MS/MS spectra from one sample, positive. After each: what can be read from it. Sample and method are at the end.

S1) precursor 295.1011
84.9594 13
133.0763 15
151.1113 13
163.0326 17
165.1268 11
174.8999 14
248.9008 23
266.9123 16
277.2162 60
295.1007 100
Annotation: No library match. Formula: undetermined. RT = 795 s

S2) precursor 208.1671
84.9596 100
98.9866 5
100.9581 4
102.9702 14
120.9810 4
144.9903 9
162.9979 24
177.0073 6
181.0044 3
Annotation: Tentative composition C11H23NNaO+. Another ion of the same compound would help confirm this. Much of the strong signal is not assigned to this ion. RT = 811 s

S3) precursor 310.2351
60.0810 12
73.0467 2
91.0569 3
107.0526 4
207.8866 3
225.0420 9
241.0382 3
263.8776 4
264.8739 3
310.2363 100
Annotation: The ion is C16H33NNaO3+. Another ion of the same compound would help confirm this. RT = 841 s

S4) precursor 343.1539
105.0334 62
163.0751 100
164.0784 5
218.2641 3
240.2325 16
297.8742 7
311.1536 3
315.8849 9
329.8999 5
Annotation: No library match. Formula candidates: C20H23O5+ 0.62. Under C20H23O5+: peaks explained: 163.0751 C10H11O2+, 105.0334 C7H5O+. RT = 850 s

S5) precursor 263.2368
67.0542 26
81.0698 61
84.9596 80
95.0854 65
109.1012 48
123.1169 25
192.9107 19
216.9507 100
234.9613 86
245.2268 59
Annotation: The ion is C18H31O+. RT = 870 s.
Peak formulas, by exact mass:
- m/z 67.0542 C5H7+
- m/z 81.0698 C6H9+
- m/z 95.0854 C7H11+
- m/z 109.1012 C8H13+
- m/z 123.1169 C9H15+
- m/z 245.2268 C18H29+ loss of H2O

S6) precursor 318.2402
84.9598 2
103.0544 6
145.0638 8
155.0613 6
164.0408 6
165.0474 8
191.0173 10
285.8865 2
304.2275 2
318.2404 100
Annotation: The ion is C18H33NNaO2+. Another ion of the same compound would help confirm this. RT = 879 s

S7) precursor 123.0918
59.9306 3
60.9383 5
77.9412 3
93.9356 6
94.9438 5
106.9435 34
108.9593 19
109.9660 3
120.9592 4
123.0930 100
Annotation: Tentative composition C7H11N2+. This spectrum alone may not be enough to confirm it. RT = 916 s

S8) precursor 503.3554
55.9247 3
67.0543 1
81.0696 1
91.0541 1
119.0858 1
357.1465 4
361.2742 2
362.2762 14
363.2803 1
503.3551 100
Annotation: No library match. Formula: undetermined. RT = 917 s

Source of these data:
Source: Mus musculus
Acquired on: Q Exactive HF
Material: pancreatic islets
Title: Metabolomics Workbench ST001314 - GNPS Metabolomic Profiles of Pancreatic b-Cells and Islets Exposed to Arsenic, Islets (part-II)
